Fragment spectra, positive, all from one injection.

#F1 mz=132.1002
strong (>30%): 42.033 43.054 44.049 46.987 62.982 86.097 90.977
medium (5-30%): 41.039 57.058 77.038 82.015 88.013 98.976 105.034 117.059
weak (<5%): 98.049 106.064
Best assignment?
C6H14NO2+; most likely C6H13NO2 as [M+H]+. No structure assigned. Class: Carboxylic acids and derivatives. RT = 2.5 min.
Fragment ions: 86.097 = C5H12N+ loss of CH2O2 | 44.049 = C2H6N+ loss of C4H8O2 | 43.054 = C3H7+ loss of C3H7NO2 | 42.033 = C2H4N+ loss of C4H10O2 | 41.039 = C3H5+ loss of C3H9NO2
Chance of each structure for C6H13NO2 [M+H]+: Leucine, CC(C)CC(N)C(=O)O: 0.15 | Isoleucine, CCC(C)C(N)C(=O)O: 0.03 | not listed: 0.82

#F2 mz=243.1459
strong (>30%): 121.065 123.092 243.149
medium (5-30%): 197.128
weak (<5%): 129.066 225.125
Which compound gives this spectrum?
C15H19N2O+; most likely C15H18N2O as [M+H]+. No structure assigned. RT = 2.4 min.
Fragment ions: 243.149 = precursor | 123.092 = C7H11N2+ | 121.065 = C8H9O+

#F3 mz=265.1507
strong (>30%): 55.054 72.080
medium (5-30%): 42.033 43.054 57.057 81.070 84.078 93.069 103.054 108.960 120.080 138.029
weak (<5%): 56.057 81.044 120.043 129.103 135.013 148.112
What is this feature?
Fragments with one fitting formula: 81.070 C6H9+, 72.080 C4H10N+, 55.054 C4H7+, 43.054 C3H7+, 42.033 C2H4N+. No formula scored well. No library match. RT = 2.4 min

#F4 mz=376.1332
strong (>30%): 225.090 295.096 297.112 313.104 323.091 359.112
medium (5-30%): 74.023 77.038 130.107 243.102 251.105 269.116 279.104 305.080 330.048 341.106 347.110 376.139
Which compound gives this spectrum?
Fragments with one fitting formula: 77.038 C6H5+, 74.023 C2H4NO2+. No formula scored well. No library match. RT = 2.4 min

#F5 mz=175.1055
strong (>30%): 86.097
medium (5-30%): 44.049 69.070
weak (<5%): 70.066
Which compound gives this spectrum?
Fragments with one fitting formula: 69.070 C5H9+, 44.049 C2H6N+. No formula scored well. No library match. RT = 2.3 min

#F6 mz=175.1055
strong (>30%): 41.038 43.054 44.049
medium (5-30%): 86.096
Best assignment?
Fragments with one fitting formula: 86.096 C5H12N+, 44.049 C2H6N+, 43.054 C3H7+, 41.038 C3H5+. No formula scored well. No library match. RT = 2.4 min

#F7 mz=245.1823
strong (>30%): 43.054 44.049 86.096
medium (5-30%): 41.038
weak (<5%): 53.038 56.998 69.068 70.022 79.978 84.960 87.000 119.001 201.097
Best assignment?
Fragments with one fitting formula: 44.049 C2H6N+, 43.054 C3H7+, 41.038 C3H5+. No formula scored well. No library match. RT = 2.4 min

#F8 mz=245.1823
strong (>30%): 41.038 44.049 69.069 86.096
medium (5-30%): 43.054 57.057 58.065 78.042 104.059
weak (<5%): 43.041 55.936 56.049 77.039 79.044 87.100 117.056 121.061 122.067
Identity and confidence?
Fragments with one fitting formula: 44.049 C2H6N+, 43.054 C3H7+, 41.038 C3H5+. No formula scored well. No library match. RT = 2.3 min

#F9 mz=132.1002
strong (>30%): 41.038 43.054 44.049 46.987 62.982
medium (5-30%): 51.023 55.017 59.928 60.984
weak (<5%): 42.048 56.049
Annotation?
Precursor loses C3H9NO2 to 41.038. Fragments with one fitting formula: 44.049 C2H6N+, 43.054 C3H7+, 41.038 C3H5+. No formula scored well. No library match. RT = 2.4 min

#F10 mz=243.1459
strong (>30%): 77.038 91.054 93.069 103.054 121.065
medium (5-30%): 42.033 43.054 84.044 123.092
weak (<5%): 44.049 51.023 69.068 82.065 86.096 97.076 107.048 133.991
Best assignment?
Fragments with one fitting formula: 123.092 C7H11N2+, 103.054 C8H7+, 93.069 C7H9+, 91.054 C7H7+, 84.044 C4H6NO+, 77.038 C6H5+, 43.054 C3H7+, 42.033 C2H4N+. Often a marker: 91.054 (benzyl or tropylium); isomers are possible. No formula scored well. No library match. RT = 2.4 min

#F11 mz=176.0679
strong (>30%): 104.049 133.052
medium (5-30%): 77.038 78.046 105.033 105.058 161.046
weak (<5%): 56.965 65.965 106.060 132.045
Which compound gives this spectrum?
Fragments with one fitting formula: 104.049 C7H6N+, 77.038 C6H5+. No formula scored well. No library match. RT = 2.3 min

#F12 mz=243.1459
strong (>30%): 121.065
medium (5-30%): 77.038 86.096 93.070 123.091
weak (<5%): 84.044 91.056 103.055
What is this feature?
C15H19N2O+; most likely C15H18N2O as [M+H]+. No structure assigned. RT = 2.4 min.
Fragment ions: 123.091 = C7H11N2+ | 121.065 = C8H9O+ | 93.070 = C7H9+ | 86.096 = C5H12N+ | 77.038 = C6H5+

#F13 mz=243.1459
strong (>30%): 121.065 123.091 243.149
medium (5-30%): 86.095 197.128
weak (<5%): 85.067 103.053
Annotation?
C15H19N2O+; most likely C15H18N2O as [M+H]+. No structure assigned. RT = 2.4 min.
Fragment ions: 243.149 = precursor | 123.091 = C7H11N2+ | 121.065 = C8H9O+ | 103.053 = C8H7+

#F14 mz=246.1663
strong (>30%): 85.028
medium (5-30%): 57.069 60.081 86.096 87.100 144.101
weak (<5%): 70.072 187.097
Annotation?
Fragments with one fitting formula: 60.081 C3H10N+. No formula scored well. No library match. RT = 2.3 min

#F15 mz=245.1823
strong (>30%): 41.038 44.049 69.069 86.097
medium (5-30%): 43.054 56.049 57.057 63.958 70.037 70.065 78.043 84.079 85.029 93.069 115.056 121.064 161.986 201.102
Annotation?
Fragments with one fitting formula: 44.049 C2H6N+, 43.054 C3H7+, 41.038 C3H5+. No formula scored well. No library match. RT = 2.4 min

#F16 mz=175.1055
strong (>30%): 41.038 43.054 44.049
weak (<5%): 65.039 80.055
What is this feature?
Fragments with one fitting formula: 44.049 C2H6N+, 43.054 C3H7+, 41.038 C3H5+. No formula scored well. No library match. RT = 2.5 min

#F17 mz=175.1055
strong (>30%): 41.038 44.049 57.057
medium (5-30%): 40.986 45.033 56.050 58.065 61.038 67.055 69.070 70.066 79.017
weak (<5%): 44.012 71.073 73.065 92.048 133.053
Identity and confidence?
Fragments with one fitting formula: 58.065 C3H8N+, 44.049 C2H6N+, 41.038 C3H5+. No formula scored well. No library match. RT = 2.3 min

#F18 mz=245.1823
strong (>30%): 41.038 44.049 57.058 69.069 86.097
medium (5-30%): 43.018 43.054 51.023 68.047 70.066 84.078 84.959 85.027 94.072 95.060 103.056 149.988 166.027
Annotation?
Fragments with one fitting formula: 44.049 C2H6N+, 43.054 C3H7+, 43.018 C2H3O+, 41.038 C3H5+. No formula scored well. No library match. RT = 2.4 min

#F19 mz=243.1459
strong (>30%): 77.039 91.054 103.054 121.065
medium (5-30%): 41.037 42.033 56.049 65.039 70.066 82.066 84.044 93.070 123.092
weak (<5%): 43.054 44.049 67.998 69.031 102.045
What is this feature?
Fragments with one fitting formula: 123.092 C7H11N2+, 103.054 C8H7+, 93.070 C7H9+, 91.054 C7H7+, 84.044 C4H6NO+, 82.066 C5H8N+, 77.039 C6H5+, 70.066 C4H8N+, 65.039 C5H5+, 56.049 C3H6N+, 42.033 C2H4N+. Often a marker: 91.054 (benzyl or tropylium); isomers are possible. No formula scored well. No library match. RT = 2.4 min

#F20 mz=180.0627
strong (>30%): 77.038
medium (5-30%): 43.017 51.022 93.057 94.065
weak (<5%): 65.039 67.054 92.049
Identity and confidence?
Tentative composition C7H11NNaO3+. Another ion of the same compound would help confirm this. RT = 2.4 min.
Fragment ions: 94.065 = C6H8N+ loss of CH3NaO3 | 92.049 = C6H6N+ loss of CH5NaO3 | 77.038 = C6H5+ | 65.039 = C5H5+ | 51.022 = C4H3+ | 43.017 = C2H3O+

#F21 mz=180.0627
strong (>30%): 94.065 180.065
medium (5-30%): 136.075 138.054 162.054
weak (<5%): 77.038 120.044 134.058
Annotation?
Fragments with one fitting formula: 94.065 C6H8N+. Tentative formulas, best first: C7H11NNaO3+, score 0.14. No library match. RT = 2.4 min

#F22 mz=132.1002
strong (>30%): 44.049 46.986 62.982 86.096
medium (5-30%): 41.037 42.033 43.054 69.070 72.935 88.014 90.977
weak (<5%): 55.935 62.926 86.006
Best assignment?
C6H14NO2+; most likely C6H13NO2 as [M+H]+. No structure assigned. Class: Carboxylic acids and derivatives. RT = 2.4 min.
Fragment ions: 86.096 = C5H12N+ loss of CH2O2 | 69.070 = C5H9+ loss of CH5NO2 | 44.049 = C2H6N+ loss of C4H8O2 | 43.054 = C3H7+ loss of C3H7NO2 | 42.033 = C2H4N+ loss of C4H10O2
Chance of each structure for C6H13NO2 [M+H]+: Leucine, CC(C)CC(N)C(=O)O: 0.15 | Isoleucine, CCC(C)C(N)C(=O)O: 0.03 | not listed: 0.82

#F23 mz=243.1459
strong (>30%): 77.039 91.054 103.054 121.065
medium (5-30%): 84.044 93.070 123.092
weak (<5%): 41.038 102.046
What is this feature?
Fragments with one fitting formula: 123.092 C7H11N2+, 103.054 C8H7+, 93.070 C7H9+, 91.054 C7H7+, 84.044 C4H6NO+, 77.039 C6H5+. Often a marker: 91.054 (benzyl or tropylium); isomers are possible. No formula scored well. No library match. RT = 2.3 min

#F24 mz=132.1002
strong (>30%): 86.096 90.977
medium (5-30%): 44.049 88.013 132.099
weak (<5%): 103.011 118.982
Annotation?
Fragments with one fitting formula: 86.096 C5H12N+, 44.049 C2H6N+. Often a marker: 86.096 (leucine or isoleucine immonium); isomers are possible. No formula scored well. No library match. RT = 2.5 min

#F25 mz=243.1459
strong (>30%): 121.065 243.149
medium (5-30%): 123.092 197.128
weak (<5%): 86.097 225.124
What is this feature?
C15H19N2O+; most likely C15H18N2O as [M+H]+. No structure assigned. RT = 2.3 min.
Fragment ions: 243.149 = precursor | 123.092 = C7H11N2+ | 121.065 = C8H9O+ | 86.097 = C5H12N+

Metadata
Sample origin: Penicillium atrosanguineum
MS platform: 6545 Q-TOF LC/MS
Preparation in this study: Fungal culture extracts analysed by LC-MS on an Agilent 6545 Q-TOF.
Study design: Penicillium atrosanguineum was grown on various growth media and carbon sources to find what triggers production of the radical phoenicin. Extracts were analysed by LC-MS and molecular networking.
Study: Phoenicin switch: Penicillium atrosanguineum on various growth media
Keywords: Penicillium, atrosanguineum, carbon-sources
